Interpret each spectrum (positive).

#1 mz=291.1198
[93.0699, 4] [C7H9+]; [104.9448, 3]; [107.1382, 3]; [131.0858, 4] [C10H11+]; [233.0172, 3]; [273.1088, 5] [C14H18NaO4+ (loss of H2O)]; [279.1875, 4]; [291.1199, 100] [C14H20NaO5+ (precursor)]
-> Tentative composition C14H20NaO5+. (p = 0.85). RT = 3.2 min.
Chance of each structure for C14H20O5 [M+Na]+: 11% Papyracon B, CC(O)C=C1CC(O)C23CC2C(C)(C)OC3(O)C1=O; 89% none of these

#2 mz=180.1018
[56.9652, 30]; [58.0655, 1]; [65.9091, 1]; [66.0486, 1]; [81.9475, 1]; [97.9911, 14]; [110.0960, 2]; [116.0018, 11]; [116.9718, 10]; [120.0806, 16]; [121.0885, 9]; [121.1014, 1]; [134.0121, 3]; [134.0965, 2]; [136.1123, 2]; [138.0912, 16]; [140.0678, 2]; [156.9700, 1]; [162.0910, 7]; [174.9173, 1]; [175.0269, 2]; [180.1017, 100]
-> Ion formula C10H14NO2+; adduct and structure open. RT = 3.2 min

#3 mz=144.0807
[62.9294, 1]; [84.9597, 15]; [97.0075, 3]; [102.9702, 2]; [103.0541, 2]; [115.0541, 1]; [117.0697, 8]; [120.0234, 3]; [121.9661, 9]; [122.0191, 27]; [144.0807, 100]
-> Ion formula C10H10N+; adduct and structure open. May be an in-source fragment. RT = 3.3 min

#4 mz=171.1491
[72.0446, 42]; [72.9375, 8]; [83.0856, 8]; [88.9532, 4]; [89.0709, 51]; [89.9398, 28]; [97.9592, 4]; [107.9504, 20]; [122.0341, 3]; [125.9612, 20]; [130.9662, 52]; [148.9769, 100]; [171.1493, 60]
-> Tentative composition C9H19N2O+. Some main peaks are unassigned, so the spectrum may be mixed. RT = 3.3 min

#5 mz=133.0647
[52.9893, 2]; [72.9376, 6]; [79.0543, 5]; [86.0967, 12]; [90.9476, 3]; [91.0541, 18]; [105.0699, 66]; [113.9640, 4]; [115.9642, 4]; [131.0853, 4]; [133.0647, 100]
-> Losses from the precursor: CO to 105.0699, C2H2O to 91.0541. By mass alone: 105.0699 C8H9+, 91.0541 C7H7+, 86.0967 C5H12N+, 79.0543 C6H7+. RT = 3.3 min

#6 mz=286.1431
[107.0491, 26] [C7H7O+ hydroxybenzyl]; [121.0648, 100] [C8H9O+]; [138.0913, 26] [C8H12NO+]; [225.0906, 15] [C15H13O2+ (loss of C2H7NO)]; [286.1439, 21] [C17H20NO3+ (precursor)]
-> [M+H]+ of C17H19NO3, probably 3-(4-hydroxyphenyl)-N-[2-(4-hydroxyphenyl)ethyl]propanamide, O=C(CCc1ccc(O)cc1)NCCc1ccc(O)cc1. Class: Phenols. (p = 0.72). RT = 3.3 min.
Chance of each structure for C17H19NO3 [M+H]+: 72% 3-(4-hydroxyphenyl)-N-[2-(4-hydroxyphenyl)ethyl]propanamide, O=C(CCc1ccc(O)cc1)NCCc1ccc(O)cc1; 28% none of these

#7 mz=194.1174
[58.0656, 20] [C3H8N+]; [71.9521, 14]; [95.0855, 2]; [107.0492, 3] [C7H7O+ (loss of C4H9NO)]; [107.0857, 2]; [111.9683, 5]; [112.9783, 5]; [121.1010, 3] [C9H13+ (loss of C2H3NO2)]; [133.1008, 2]; [135.0439, 64] [C8H7O2+ (loss of C3H9N)]; [135.1162, 5] [C10H15+ (loss of CHNO2)]; [175.1479, 7]; [194.1174, 100] [C11H16NO2+ (precursor)]
-> C11H16NO2+; most likely C11H16NO2 as [M]+. No structure assigned. (p = 0.79). RT = 3.3 min.
Chance of each structure for C11H16NO2 [M]+: 48% (4-carboxyphenyl)methyl-trimethylazanium, C[N+](C)(C)Cc1ccc(C(=O)O)cc1; 3% (3-carboxyphenyl)methyl-trimethylazanium, C[N+](C)(C)Cc1cccc(C(=O)O)c1; 49% none of these

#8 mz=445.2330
[72.0810, 57] [C4H10N+]; [137.0596, 53] [C8H9O2+]; [179.0700, 17] [C10H11O3+]; [249.1600, 6] [C14H21N2O2+]; [250.1435, 100] [C14H20NO3+]; [251.1471, 9]; [267.1700, 73] [C14H23N2O3+]; [268.1738, 5]; [445.2345, 18] [C24H33N2O6+ (precursor)]
-> Tentatively JBIR-94, COc1cc(CCC(=O)NCCCCNC(=O)CCc2ccc(O)c(OC)c2)ccc1O (C24H32N2O6, [M+H]+). (p = 0.70). RT = 3.4 min.
Chance of each structure for C24H32N2O6 [M+H]+: 70% JBIR-94, COc1cc(CCC(=O)NCCCCNC(=O)CCc2ccc(O)c(OC)c2)ccc1O; 30% none of these

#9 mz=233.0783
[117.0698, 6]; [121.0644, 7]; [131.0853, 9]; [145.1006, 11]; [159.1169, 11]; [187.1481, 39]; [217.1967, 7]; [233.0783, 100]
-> Ion formula C11H14NaO4+; adduct and structure open. A better scan would help confirm this. RT = 3.4 min

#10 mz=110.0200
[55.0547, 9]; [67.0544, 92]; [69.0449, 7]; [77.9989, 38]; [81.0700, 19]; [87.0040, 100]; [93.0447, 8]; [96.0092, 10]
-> Likely magnesium adduct ion: MgC2H4N3O+. A better scan would help confirm this. (p = 0.90). RT = 3.5 min

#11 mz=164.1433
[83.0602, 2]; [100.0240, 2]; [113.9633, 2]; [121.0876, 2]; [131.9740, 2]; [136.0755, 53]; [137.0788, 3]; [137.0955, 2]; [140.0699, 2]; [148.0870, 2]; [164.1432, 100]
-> Ion formula C11H18N+; adduct and structure open. RT = 3.5 min

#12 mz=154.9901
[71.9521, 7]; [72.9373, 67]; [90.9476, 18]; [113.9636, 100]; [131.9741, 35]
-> Reads as inorganic or metal-containing ion. (p = 0.80). RT = 3.5 min

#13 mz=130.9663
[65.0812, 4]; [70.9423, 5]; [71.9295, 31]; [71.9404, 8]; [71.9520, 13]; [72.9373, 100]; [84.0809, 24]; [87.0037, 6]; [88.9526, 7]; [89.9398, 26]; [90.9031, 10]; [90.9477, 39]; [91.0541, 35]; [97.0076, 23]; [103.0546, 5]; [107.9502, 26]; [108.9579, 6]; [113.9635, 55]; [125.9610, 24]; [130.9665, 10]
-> Reads as inorganic or metal-containing ion. (p = 0.80). RT = 3.5 min

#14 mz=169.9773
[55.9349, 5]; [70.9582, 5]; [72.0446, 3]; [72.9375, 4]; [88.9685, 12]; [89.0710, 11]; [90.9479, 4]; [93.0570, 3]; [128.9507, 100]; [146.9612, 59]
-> Reads as inorganic or metal-containing ion. (p = 0.80). RT = 3.6 min

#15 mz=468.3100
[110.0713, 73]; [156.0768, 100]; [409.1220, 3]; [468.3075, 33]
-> By mass alone: 156.0768 C6H10N3O2+, 110.0713 C5H8N3+. RT = 3.6 min

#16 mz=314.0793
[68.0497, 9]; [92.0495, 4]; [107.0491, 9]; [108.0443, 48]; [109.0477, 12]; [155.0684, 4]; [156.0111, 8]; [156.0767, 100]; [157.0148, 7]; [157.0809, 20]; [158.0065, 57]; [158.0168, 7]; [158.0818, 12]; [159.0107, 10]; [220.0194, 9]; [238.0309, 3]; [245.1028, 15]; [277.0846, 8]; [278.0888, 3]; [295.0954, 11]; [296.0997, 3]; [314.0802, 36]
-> By mass alone: 158.0818 C7H12NO3+, 156.0767 C6H10N3O2+, 108.0443 C6H6NO+, 107.0491 C7H7O+, 68.0497 C4H6N+. RT = 3.6 min

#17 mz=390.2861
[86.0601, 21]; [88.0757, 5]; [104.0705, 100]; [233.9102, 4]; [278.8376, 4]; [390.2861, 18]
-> Formula candidates: C20H40NO6+, score 0.14. By mass alone: 104.0705 C4H10NO2+, 88.0757 C4H10NO+, 86.0601 C4H8NO+. RT = 3.7 min

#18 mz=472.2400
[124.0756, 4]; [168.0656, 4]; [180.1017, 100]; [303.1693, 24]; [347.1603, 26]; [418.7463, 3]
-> No confident match or formula. RT = 3.8 min

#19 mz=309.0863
[263.0811, 99] [C16H11N2O2+ (loss of CH2O2)]; [264.0846, 9]; [281.0917, 42] [C16H13N2O3+ (loss of CO)]; [309.0862, 100] [C17H13N2O4+ (precursor)]
-> [M+H]+ of C17H12N2O4, probably Flazin, O=C(O)c1cc2c([nH]c3ccccc32)c(-c2ccc(CO)o2)n1. (p = 0.75). RT = 3.8 min.
Chance of each structure for C17H12N2O4 [M+H]+: 75% Flazin, O=C(O)c1cc2c([nH]c3ccccc32)c(-c2ccc(CO)o2)n1; 25% none of these

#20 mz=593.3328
[271.1444, 4]; [285.1598, 7] [C17H21N2O2+]; [343.1653, 45] [C19H23N2O4+]; [344.1725, 100] [C19H24N2O4+•]; [345.1771, 14]; [468.2482, 11] [C26H34N3O5+]; [469.2610, 5]; [593.3336, 11] [C33H45N4O6+ (precursor)]
-> C33H45N4O6+; most likely C33H44N4O6 as [M+H]+. No structure assigned. Class: Tetrapyrroles and derivatives. (p = 0.74). RT = 3.9 min.
Chance of each structure for C33H44N4O6 [M+H]+: 16% CCC1=C(C)C(Cc2[nH]c(C=C3N=C(CC4NC(=O)C(C)C4CC)C(C)=C3CCC(=O)O)c(CCC(=O)O)c2C)NC1=O (in silico); 84% none of these

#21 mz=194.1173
[58.0655, 18] [C3H8N+]; [70.9422, 3]; [71.9521, 23]; [107.0492, 6] [C7H7O+ (loss of C4H9NO)]; [111.9680, 8]; [112.9666, 10]; [112.9783, 11]; [129.9788, 2]; [130.9884, 14]; [135.0438, 64] [C8H7O2+ (loss of C3H9N)]; [194.1173, 100] [C11H16NO2+ (precursor)]
-> C11H16NO2+; most likely C11H16NO2 as [M]+. No structure assigned. (p = 0.81). RT = 3.9 min.
Chance of each structure for C11H16NO2 [M]+: 48% (4-carboxyphenyl)methyl-trimethylazanium, C[N+](C)(C)Cc1ccc(C(=O)O)cc1; 3% (3-carboxyphenyl)methyl-trimethylazanium, C[N+](C)(C)Cc1cccc(C(=O)O)c1; 49% none of these

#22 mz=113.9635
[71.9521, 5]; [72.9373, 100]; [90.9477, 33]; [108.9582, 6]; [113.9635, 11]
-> Reads as inorganic or metal-containing ion. (p = 0.80). RT = 3.9 min

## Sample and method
Source: Rattus norvegicus
Mass spectrometer: Q Exactive
Preparation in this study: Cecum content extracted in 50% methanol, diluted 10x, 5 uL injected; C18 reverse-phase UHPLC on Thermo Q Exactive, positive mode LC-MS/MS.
Sample metadata: setting: site MI; extract: 50% MeOH; material: cecum; method: C18 reverse phase, positive mode, Q Exactive
Project: CMI - SEED - Cecum Metabolomics
MassIVE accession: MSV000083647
